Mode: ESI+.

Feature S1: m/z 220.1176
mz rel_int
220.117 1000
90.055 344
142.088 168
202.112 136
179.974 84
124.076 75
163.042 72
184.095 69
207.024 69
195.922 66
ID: [M+H]+ of C9H17NO5; a weak lead is pantothenic acid, CC(C)(CO)C(O)C(=O)NCCC(=O)O or something close to it. Observed at 1.8 min.

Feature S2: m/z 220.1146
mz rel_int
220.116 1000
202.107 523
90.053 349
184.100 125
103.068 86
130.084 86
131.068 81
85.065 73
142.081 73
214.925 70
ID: Formula: undetermined. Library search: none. Observed at 1.8 min.

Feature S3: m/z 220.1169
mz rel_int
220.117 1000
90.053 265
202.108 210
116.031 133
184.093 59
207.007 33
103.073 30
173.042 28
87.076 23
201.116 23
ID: Ion formula C9H18NO5+; adduct and structure open. This scan alone may not settle the call. Observed at 1.9 min.

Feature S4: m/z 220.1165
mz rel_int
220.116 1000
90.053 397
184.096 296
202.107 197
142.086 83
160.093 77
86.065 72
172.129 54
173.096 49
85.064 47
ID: Ion formula C9H18NO5+; adduct and structure open. This scan alone may not settle the call. Observed at 1.9 min.

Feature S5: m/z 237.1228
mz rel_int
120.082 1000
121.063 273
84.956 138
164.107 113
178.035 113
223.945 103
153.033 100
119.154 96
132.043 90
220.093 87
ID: Ion formula probably C12H17N2O3+. Observed at 2.0 min.

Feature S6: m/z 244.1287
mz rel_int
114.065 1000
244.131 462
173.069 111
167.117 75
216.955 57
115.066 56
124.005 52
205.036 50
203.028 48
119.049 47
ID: Ion formula probably C10H18N3O4+. Observed at 2.0 min.
Assigned peaks: 114.065: C4H8N3O+; 119.049: C8H7O+; 167.117: C9H15N2O+ (CH3NO3 lost); 173.069: C10H9N2O+ (H9NO3 lost)

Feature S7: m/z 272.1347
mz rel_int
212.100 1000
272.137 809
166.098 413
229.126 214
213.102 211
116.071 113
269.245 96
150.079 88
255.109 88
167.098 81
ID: Formula: undetermined. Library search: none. Observed at 2.0 min.

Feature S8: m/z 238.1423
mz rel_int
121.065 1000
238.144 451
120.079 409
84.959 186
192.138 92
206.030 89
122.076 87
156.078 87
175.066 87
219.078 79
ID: Ion formula probably C13H20NO3+. This scan alone may not settle the call. Observed at 2.0 min.
Assigned peaks: 121.065: C8H9O+; 192.138: C12H18NO+ (CH2O2 lost); 238.144: precursor

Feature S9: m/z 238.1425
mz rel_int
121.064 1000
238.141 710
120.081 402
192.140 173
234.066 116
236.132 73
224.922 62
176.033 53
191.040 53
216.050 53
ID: Ion C13H20NO3+, likely [M+H]+ of C13H19NO3; structure open. Observed at 2.0 min.
Assigned peaks: 120.081: C8H10N+; 121.064: C8H9O+; 238.141: precursor

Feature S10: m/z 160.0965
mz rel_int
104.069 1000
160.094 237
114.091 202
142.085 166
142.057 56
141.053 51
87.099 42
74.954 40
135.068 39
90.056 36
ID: Ion C7H14NO3+, likely [M+H]+ of C7H13NO3; structure open. Likely class: Carboxylic acids and derivatives. This scan alone may not settle the call. Observed at 2.0 min.
Assigned peaks: 104.069: C4H10NO2+ (C3H4O lost); 114.091: C6H12NO+ (CH2O2 lost); 142.085: C7H12NO2+ (H2O lost); 160.094: precursor

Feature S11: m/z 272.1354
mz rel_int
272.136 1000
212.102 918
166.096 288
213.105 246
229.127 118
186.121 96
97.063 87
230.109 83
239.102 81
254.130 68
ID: Formula: undetermined. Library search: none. Observed at 2.0 min.

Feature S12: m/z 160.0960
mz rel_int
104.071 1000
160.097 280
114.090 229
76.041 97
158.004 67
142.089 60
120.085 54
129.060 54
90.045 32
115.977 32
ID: Ion C7H14NO3+, likely [M+H]+ of C7H13NO3; structure open. This scan alone may not settle the call. Observed at 2.1 min.
Assigned peaks: 104.071: C4H10NO2+ (C3H4O lost); 114.090: C6H12NO+ (CH2O2 lost); 160.097: precursor

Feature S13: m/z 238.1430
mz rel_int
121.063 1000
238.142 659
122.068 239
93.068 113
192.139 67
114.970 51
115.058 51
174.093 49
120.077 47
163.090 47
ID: Ion formula probably C13H20NO3+. Observed at 2.1 min.
Assigned peaks: 93.068: C7H9+; 121.063: C8H9O+; 238.142: precursor

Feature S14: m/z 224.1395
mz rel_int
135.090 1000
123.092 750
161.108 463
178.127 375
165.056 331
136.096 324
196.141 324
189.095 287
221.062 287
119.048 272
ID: Low-mass fragments fit 123.092 C7H11N2+. Formula: undetermined. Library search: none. Observed at 2.1 min.

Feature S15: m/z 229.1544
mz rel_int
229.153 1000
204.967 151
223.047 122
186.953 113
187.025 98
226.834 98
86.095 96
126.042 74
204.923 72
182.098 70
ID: Ion formula C11H21N2O3+; adduct and structure open. This scan alone may not settle the call. Observed at 2.1 min.

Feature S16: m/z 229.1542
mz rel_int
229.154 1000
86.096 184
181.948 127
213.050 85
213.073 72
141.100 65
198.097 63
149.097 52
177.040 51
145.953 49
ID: Ion formula C11H21N2O3+; adduct and structure open. This scan alone may not settle the call. Observed at 2.1 min.

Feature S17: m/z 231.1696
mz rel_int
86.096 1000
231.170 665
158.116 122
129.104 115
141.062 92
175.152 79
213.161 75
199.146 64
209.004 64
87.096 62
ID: Ion C11H23N2O3+, likely [M+H]+ of C11H22N2O3; structure open. Likely class: Carboxylic acids and derivatives. Observed at 2.1 min.
Assigned peaks: 86.096: C5H12N+; 158.116: C8H16NO2+ (C3H7NO lost); 231.170: precursor

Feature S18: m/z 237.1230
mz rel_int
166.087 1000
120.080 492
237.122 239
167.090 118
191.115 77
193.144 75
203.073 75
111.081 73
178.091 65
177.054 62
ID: Ion formula C12H17N2O3+; adduct and structure open. Observed at 2.2 min.

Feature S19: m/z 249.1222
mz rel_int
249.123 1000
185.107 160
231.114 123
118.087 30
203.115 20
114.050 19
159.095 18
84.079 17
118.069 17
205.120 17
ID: Ion formula probably C13H17N2O3+. Observed at 2.2 min.

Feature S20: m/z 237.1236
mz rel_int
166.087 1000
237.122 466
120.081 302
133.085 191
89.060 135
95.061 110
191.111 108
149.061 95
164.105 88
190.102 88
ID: Ion C12H17N2O3+, likely [M+H]+ of C12H16N2O3; structure open. Observed at 2.2 min.

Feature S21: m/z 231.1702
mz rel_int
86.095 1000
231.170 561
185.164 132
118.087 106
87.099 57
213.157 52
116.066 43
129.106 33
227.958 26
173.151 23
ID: Ion C11H23N2O3+, likely [M+H]+ of C11H22N2O3; structure open. Likely class: Carboxylic acids and derivatives. This scan alone may not settle the call. Observed at 2.3 min.
Assigned peaks: 86.095: C5H12N+; 185.164: C10H21N2O+ (CH2O2 lost); 213.157: C11H21N2O2+ (H2O lost); 231.170: precursor
Candidates for C11H22N2O3 [M+H]+, with the chance of each: Valylleucine, CC(C)CC(NC(=O)C(N)C(C)C)C(=O)O, p=0.07; ValylIsoleucine, CCC(C)C(NC(=O)C(N)C(C)C)C(=O)O, p=0.06; Leucylvaline, CC(C)CC(N)C(=O)NC(C(=O)O)C(C)C, p=0.05; CCCCNCC(=O)NC(C(=O)O)C(C)C, p=0.03; 2-(5-aminopentanoylamino)-4-methylpentanoic acid, CC(C)CC(NC(=O)CCCCN)C(=O)O, p=0.03; none of these, p=0.76

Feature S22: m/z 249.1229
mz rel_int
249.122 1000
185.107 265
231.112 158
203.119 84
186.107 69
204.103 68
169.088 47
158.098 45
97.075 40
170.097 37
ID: Ion formula probably C13H17N2O3+. Observed at 2.3 min.
Assigned peaks: 97.075: C5H9N2+; 169.088: C12H11N+•; 185.107: C12H13N2+ (CH2O2 + H2O lost); 231.112: C13H15N2O2+ (H2O lost); 249.122: precursor

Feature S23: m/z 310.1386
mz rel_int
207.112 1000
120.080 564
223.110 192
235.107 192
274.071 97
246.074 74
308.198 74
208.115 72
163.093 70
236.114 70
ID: [M+H]+ of C14H19N3O5; a weak lead is Ser-Phe-Gly, NC(CO)C(=O)NC(Cc1ccccc1)C(=O)NCC(=O)O or something close to it. Observed at 2.3 min.
Assigned peaks: 120.080: C8H10N+; 207.112: C11H15N2O2+; 235.107: C12H15N2O3+ (C2H5NO2 lost); 246.074: C13H12NO4+ (CH8N2O lost)
Candidates for C14H19N3O5 [M+H]+, with the chance of each: Ser-Phe-Gly, NC(CO)C(=O)NC(Cc1ccccc1)C(=O)NCC(=O)O, p=0.40; Phe-Ser-Gly, NC(Cc1ccccc1)C(=O)NC(CO)C(=O)NCC(=O)O, p=0.10; none of these, p=0.50

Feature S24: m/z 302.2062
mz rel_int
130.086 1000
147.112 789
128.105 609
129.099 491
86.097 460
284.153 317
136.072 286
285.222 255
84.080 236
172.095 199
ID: Low-mass fragments fit 147.112 C6H15N2O2+, 130.086 C6H12NO2+, 86.097 C5H12N+, 84.080 C5H10N+. Often a marker: 86.097 (leucine or isoleucine immonium), 84.080 (lysine or pipecolate immonium); isomers are possible. Candidate ion formulas, none certain: C14H28N3O4+, score 0.19. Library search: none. Observed at 2.3 min.

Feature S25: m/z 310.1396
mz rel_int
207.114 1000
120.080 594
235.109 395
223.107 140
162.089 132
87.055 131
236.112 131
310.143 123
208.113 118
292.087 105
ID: Ion formula probably C14H20N3O5+. Observed at 2.3 min.

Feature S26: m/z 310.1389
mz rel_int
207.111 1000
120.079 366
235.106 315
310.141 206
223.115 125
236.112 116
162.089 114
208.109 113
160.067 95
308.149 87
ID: Ion formula probably C14H20N3O5+. Observed at 2.3 min.
Assigned peaks: 207.111: C11H15N2O2+; 208.109: C12H16O3+•; 235.106: C12H15N2O3+ (C2H5NO2 lost); 310.141: precursor
Candidates for C14H19N3O5 [M+H]+, with the chance of each: Ser-Phe-Gly, NC(CO)C(=O)NC(Cc1ccccc1)C(=O)NCC(=O)O, p=0.27; Phe-Ser-Gly, NC(Cc1ccccc1)C(=O)NC(CO)C(=O)NCC(=O)O, p=0.04; CCc1nc(CCC(=O)O)cnc1CCC(=O)NCC(=O)O (in silico), p=0.03; none of these, p=0.66

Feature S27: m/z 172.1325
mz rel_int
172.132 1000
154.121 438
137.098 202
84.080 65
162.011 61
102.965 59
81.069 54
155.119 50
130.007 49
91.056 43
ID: Ion C9H18NO2+, likely [M+H]+ of C9H17NO2; structure open. Observed at 2.3 min.
Assigned peaks: 81.069: C6H9+ (C3H9NO2 lost); 84.080: C5H10N+ (C4H8O2 lost); 154.121: C9H16NO+ (H2O lost); 172.132: precursor
Candidates for C9H17NO2 [M+H]+, with the chance of each: gabapentin, NCC1(CC(=O)O)CCCCC1, p=0.34; none of these, p=0.66

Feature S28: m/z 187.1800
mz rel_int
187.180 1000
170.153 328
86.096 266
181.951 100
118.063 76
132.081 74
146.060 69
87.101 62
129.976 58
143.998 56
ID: Ion C10H23N2O+, likely [M+H]+ of C10H22N2O; structure open. Observed at 2.3 min.

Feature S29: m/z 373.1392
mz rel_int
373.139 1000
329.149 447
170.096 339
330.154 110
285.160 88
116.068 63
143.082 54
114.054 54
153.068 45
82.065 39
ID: Losses from the precursor: CO2 to 329.149. Low-mass fragments fit 170.096 C12H12N+, 114.054 C5H8NO2+, 82.065 C5H8N+. Formula: undetermined. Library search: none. Observed at 2.3 min.

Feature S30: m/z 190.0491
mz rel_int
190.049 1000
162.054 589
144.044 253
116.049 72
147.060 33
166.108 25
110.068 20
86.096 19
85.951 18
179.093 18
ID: Ion C10H8NO3+, likely [M+H]+ of C10H7NO3; structure open. This scan alone may not settle the call. Observed at 2.3 min.
Assigned peaks: 116.049: C8H6N+ (C2H2O3 lost); 144.044: C9H6NO+ (CH2O2 lost); 162.054: C9H8NO2+ (CO lost); 190.049: precursor
Candidates for C10H7NO3 [M+H]+, with the chance of each: Kynurenic acid, O=C(O)c1cc(=O)c2ccccc2[nH]1, p=0.28; 8-hydroxy-2-quinolinecarboxylic acid, O=C(O)c1ccc2cccc(O)c2n1, p=0.08; none of these, p=0.64

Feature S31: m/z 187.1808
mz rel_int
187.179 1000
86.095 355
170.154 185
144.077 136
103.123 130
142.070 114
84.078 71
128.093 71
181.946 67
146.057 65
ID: Ion C10H23N2O+, likely [M+H]+ of C10H22N2O; structure open. Observed at 2.3 min.

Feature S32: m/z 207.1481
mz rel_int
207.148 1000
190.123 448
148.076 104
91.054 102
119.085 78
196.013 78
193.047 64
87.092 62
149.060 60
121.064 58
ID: Ion formula probably C12H19N2O+. Observed at 2.3 min.

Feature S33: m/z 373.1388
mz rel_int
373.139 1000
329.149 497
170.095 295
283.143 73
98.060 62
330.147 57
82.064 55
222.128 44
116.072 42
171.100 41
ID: Losses from the precursor: CO2 to 329.149. Low-mass fragments fit 170.095 C12H12N+, 98.060 C5H8NO+, 82.064 C5H8N+. Formula: undetermined. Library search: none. Observed at 2.3 min.

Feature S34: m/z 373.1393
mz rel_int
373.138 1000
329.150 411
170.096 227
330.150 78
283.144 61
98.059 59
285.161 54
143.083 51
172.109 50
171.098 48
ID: Losses from the precursor: CO2 to 329.150. Low-mass fragments fit 170.096 C12H12N+. Candidate ion formulas, none certain: C14H26N2NaO6S+, score 0.10. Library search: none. Observed at 2.4 min.

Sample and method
Organism: Homo sapiens
MS platform: maXis impact HD
Preparation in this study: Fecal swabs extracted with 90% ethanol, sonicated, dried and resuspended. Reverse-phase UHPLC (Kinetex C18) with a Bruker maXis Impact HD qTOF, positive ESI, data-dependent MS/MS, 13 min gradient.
Extract: 90% ethanol-water
Method: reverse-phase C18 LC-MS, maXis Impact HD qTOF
Material: stool (fecal swab)
Data set: American Gut Phase 1 - Metabolomics
MassIVE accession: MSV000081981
